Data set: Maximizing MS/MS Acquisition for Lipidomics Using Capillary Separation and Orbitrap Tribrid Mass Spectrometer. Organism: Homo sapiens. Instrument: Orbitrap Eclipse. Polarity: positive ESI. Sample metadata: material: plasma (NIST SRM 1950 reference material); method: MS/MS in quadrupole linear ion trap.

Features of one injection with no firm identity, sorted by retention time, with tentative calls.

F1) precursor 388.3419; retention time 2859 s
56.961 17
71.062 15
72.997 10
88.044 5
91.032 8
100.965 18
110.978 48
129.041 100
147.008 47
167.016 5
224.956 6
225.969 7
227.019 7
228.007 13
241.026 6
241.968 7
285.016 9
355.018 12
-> Ion formula probably C22H46NO4+.

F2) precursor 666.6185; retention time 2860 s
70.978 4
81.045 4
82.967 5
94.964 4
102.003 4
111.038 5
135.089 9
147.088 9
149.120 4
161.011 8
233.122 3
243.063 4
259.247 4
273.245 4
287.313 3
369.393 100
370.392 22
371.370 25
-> The ion is C45H80NO2+. This scan alone may not settle the call.

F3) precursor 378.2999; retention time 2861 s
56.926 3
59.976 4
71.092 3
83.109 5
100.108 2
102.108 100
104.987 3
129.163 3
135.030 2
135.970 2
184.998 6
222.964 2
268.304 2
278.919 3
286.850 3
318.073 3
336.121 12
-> Ion formula probably C23H40NO3+. Much of the strong signal is not assigned to this ion.
